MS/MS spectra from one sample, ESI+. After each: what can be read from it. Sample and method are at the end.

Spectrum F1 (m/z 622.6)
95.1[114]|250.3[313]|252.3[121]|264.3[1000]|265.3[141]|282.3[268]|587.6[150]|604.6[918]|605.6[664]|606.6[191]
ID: Likely the lipid Cer 40:1;O2 (C40H79NO3, [M+H]+). Retention 610 s.

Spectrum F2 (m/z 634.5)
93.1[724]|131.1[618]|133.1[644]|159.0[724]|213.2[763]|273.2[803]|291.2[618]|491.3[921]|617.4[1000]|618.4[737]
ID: Best ion formula, uncertain: C33H64NO10+. Retention 406 s.

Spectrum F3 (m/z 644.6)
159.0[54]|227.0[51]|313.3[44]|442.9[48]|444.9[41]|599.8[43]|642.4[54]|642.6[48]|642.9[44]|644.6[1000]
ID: Composition C40H79NNaO3+; not identified further. This ion alone may not settle the call. Retention 595 s.

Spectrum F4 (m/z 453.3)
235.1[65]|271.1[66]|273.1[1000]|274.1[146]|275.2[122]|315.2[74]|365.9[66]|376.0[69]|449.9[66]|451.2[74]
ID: Best ion formula, uncertain: C26H38NaO5+. This ion alone may not settle the call. Retention 214 s.

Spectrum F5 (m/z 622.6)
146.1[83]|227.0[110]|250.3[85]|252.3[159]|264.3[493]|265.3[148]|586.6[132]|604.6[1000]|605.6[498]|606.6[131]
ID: C40H80NO3+; most likely C40H79NO3 as [M+H]+. No structure assigned. Class: Sphingolipids. Retention 642 s.

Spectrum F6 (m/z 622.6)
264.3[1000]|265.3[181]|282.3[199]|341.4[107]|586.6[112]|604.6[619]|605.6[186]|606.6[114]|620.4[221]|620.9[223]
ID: Likely the lipid Cer 40:1;O2 (C40H79NO3, [M+H]+). Retention 588 s.

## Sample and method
Organism: Cyanobacteria
Acquired on: maXis
Preparation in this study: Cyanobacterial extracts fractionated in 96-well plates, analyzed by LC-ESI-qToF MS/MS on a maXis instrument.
Method: LC-ESI-qToF MS/MS, maXis
Study: Cyanobacteria
